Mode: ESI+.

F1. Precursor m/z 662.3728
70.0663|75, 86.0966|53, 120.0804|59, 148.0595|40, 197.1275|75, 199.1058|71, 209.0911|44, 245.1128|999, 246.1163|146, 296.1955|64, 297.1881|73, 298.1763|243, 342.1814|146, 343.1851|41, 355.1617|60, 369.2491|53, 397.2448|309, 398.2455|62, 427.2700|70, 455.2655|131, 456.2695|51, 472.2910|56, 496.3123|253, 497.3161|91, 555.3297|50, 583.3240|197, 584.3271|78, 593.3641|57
Low-mass fragments fit 120.0804 C8H10N+, 86.0966 C5H12N+. Retention time: 280 s.

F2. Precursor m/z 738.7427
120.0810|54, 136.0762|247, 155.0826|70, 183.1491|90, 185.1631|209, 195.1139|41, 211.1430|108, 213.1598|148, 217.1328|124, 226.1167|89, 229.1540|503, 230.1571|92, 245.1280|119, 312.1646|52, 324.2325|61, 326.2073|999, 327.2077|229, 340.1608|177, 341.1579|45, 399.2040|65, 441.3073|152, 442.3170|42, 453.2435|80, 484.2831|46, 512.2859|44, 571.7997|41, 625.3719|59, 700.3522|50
Low-mass fragments fit 136.0762 C8H10NO+, 120.0810 C8H10N+. Retention time: 285 s.

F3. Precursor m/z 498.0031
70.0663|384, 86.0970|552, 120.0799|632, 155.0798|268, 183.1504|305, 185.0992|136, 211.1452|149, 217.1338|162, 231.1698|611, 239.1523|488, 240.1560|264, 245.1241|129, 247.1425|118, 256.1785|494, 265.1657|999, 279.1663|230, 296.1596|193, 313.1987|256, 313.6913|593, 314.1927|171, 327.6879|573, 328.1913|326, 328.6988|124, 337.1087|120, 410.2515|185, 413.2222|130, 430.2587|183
Low-mass fragments fit 120.0799 C8H10N+, 86.0970 C5H12N+. Retention time: 269 s.

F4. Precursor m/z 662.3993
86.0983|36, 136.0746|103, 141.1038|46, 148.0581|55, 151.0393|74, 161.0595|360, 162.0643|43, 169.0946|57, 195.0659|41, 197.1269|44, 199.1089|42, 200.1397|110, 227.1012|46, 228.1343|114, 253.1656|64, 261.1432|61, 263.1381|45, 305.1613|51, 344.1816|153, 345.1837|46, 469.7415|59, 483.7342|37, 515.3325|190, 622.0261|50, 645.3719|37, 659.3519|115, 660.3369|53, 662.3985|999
Neutral losses: NH3 to 645.3719. Formula candidates: C33H57N3NaO9+, score 0.08. Retention time: 240 s.

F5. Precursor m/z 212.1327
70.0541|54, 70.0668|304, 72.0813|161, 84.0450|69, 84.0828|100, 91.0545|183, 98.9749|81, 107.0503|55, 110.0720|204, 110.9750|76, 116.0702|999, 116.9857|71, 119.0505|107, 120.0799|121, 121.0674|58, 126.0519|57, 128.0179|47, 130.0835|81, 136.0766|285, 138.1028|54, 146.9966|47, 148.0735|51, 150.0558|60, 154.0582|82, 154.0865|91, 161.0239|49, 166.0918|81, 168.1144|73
Not annotated. Retention time: 29 s.

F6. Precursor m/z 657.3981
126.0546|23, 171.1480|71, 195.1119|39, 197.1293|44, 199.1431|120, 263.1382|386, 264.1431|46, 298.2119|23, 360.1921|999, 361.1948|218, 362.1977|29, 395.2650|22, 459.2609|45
Likely CC(C)C(N)C(=O)NC(C(=O)NC(C(=O)N1CCCC1C(=O)N1CCCC1C(=O)NC(Cc1ccccc1)C(=O)O)C(C)C)C(C)C or a close isomer (C34H52N6O7, [M+H]+). Class: Polypeptides. Retention time: 258 s.
Candidates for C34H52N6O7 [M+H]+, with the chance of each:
CC(C)C(N)C(=O)NC(C(=O)NC(C(=O)N1CCCC1C(=O)N1CCCC1C(=O)NC(Cc1ccccc1)C(=O)O)C(C)C)C(C)C (0.72)
not listed (0.28)
Assigned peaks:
m/z 171.1480 C9H19N2O+
m/z 199.1431 C10H19N2O2+
m/z 263.1382 C14H19N2O3+
m/z 360.1921 C19H26N3O4+
m/z 459.2609 C24H35N4O5+ loss of C10H18N2O2

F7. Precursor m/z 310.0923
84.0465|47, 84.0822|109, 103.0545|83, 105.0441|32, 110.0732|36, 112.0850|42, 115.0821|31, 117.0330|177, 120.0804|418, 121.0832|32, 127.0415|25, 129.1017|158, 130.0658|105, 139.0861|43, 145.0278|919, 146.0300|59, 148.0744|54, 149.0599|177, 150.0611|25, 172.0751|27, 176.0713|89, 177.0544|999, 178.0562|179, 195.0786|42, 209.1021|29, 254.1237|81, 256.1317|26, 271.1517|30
[M+H]+ of C14H15NO7; best candidate, uncertain: Feruloylaspartic acid, COc1cc(C=CC(=O)NC(CC(=O)O)C(=O)O)ccc1O. Retention time: 189 s.
Candidates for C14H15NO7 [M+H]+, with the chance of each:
Feruloylaspartic acid, COc1cc(C=CC(=O)NC(CC(=O)O)C(=O)O)ccc1O (0.63)
COc1cc(C=CC(=O)OCC=CCO[N+](=O)[O-])ccc1O (0.07)
not listed (0.30)
Assigned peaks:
m/z 103.0545 C8H7+
m/z 117.0330 C8H5O+ loss of C6H11NO6
m/z 120.0804 C8H10N+ loss of C6H6O7
m/z 130.0658 C9H8N+ loss of C5H8O7
m/z 145.0278 C9H5O2+ loss of C5H11NO5
m/z 148.0744 C9H10NO+ loss of C5H6O6
m/z 149.0599 C9H9O2+ loss of C5H7NO5
m/z 176.0713 C10H10NO2+ loss of C4H6O5
m/z 177.0544 C10H9O3+ loss of C4H7NO4

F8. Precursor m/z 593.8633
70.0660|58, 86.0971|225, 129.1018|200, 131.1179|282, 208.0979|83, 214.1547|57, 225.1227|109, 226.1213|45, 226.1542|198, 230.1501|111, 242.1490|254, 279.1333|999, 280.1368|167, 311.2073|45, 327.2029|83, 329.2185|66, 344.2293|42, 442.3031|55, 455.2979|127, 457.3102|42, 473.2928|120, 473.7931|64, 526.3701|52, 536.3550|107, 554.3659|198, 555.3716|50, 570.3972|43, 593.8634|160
Low-mass fragments fit 131.1179 C6H15N2O+, 86.0971 C5H12N+. Retention time: 207 s.

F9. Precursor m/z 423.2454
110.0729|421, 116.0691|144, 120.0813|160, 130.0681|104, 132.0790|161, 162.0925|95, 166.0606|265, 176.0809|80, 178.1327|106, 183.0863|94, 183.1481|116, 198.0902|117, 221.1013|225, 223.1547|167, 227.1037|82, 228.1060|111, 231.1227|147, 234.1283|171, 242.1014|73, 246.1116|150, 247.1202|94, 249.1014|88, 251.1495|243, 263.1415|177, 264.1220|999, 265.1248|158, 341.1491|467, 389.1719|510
Low-mass fragments fit 120.0813 C8H10N+. Retention time: 181 s.

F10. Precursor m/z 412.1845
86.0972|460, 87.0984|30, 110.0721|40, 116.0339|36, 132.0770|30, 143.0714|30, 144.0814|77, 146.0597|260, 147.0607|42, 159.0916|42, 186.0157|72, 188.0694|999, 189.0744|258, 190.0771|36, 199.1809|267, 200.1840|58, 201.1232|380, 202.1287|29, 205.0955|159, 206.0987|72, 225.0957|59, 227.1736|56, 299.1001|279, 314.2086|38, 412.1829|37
Low-mass fragments fit 144.0814 C10H10N+, 86.0972 C5H12N+. Retention time: 58 s.

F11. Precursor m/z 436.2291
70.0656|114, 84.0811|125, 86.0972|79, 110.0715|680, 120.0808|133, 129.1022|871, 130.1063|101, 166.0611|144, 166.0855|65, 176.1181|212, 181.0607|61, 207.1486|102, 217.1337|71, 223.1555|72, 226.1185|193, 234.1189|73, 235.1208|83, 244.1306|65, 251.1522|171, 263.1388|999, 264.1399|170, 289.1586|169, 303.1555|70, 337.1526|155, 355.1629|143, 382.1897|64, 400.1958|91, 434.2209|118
Low-mass fragments fit 129.1022 C6H13N2O+, 120.0808 C8H10N+, 86.0972 C5H12N+, 84.0811 C5H10N+, 70.0656 C4H8N+. Retention time: 214 s.

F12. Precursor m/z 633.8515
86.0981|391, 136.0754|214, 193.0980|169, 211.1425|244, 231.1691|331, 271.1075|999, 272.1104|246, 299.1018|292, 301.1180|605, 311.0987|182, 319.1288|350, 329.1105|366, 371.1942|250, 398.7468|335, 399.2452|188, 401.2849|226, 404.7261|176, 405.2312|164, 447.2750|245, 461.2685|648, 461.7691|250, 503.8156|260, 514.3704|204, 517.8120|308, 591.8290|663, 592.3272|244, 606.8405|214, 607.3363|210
Neutral losses: HCN to 606.8405. Retention time: 283 s.

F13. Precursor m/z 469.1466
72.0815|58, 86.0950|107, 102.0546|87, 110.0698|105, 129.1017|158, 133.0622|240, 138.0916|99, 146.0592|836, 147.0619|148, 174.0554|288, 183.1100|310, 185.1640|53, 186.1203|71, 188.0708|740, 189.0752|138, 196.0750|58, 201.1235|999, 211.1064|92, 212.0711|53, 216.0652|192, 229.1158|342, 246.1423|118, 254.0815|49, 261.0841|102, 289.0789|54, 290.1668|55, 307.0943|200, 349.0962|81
Neutral losses: C6H10O5 to 307.0943. Low-mass fragments fit 138.0916 C8H12NO+, 102.0546 C4H8NO2+, 72.0815 C4H10N+. Retention time: 60 s.

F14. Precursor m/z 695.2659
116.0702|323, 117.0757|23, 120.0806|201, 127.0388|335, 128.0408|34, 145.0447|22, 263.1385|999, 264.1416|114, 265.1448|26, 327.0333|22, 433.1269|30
Low-mass fragments fit 120.0806 C8H10N+, 116.0702 C5H10NO2+. Retention time: 186 s.

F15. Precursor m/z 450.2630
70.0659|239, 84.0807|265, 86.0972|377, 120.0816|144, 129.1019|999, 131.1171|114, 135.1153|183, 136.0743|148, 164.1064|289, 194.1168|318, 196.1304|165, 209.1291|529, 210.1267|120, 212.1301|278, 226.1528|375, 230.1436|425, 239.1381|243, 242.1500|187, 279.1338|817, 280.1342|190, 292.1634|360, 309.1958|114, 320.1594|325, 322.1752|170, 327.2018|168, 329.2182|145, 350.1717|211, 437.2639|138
Low-mass fragments fit 86.0972 C5H12N+, 84.0807 C5H10N+, 70.0659 C4H8N+. Retention time: 207 s.

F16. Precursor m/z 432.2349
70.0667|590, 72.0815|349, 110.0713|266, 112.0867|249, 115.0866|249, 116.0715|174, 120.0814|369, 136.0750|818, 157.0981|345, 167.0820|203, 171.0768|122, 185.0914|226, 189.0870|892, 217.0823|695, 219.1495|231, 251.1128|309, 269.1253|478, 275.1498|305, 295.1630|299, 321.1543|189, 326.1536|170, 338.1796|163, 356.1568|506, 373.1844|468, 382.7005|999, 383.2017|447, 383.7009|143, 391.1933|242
Low-mass fragments fit 120.0814 C8H10N+, 115.0866 C5H11N2O+, 72.0815 C4H10N+. Retention time: 205 s.

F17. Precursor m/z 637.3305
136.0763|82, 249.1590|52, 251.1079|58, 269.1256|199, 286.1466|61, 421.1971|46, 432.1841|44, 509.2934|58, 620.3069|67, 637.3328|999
Low-mass fragments fit 136.0763 C8H10NO+. Retention time: 99 s.

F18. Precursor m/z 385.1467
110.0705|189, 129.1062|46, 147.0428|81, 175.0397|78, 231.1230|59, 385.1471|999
Best ion formula, uncertain: C16H26NaO9+. Another ion of the same compound would help confirm this. Retention time: 144 s.
Assigned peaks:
m/z 147.0428 C9H7O2+
m/z 175.0397 C10H7O3+
m/z 231.1230 C11H19O5+ loss of C5H7NaO4
m/z 385.1471 precursor

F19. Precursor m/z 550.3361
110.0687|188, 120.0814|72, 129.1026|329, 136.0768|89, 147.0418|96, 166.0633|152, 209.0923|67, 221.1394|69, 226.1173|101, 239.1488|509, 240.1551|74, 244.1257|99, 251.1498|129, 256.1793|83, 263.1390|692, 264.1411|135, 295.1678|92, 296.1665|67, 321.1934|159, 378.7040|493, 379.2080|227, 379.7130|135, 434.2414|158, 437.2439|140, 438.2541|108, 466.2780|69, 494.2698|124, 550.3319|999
Likely formula C26H43N7O6 ([M+H]+, ion C26H44N7O6+). Class: Polypeptides. This scan alone may not settle the call. Retention time: 193 s.
Candidates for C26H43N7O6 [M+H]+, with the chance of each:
CC(C)CC(NC(=O)C(Cc1ccc(O)cc1)NC(=O)C(CCCN=C(N)N)NC(=O)C(N)C(C)C)C(=O)O (0.21)
CCC(C)C(NC(=O)C(Cc1ccc(O)cc1)NC(=O)C(CCCNC(=N)N)NC(=O)C(N)C(C)C)C(=O)O (in silico) (0.07)
not listed (0.72)
Assigned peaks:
m/z 120.0814 C8H10N+
m/z 129.1026 C6H13N2O+
m/z 209.0923 C10H13N2O3+
m/z 226.1173 C10H16N3O3+
m/z 244.1257 C5H18N5O6+
m/z 256.1793 C16H22N3+
m/z 263.1390 C14H19N2O3+
m/z 296.1665 C8H22N7O5+
m/z 379.2080 C17H27N6O4+ loss of C9H17NO2
m/z 437.2439 C24H31N5O3+•
m/z 494.2698 C22H36N7O6+ loss of C4H8
m/z 550.3319 precursor

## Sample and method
Source given for the study: food metagenome
Mass spectrometer: maXis
Setting: solid material, frozen
Extract: ethanol-water (19:1)
Material: Carrots_cooked_NS_as_to_form_fat_added_in_cooking
Method: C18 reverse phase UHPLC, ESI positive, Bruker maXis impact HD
Food category: food_source_plant
Project: GFOP - Food - Beverage - Data set 1
Repository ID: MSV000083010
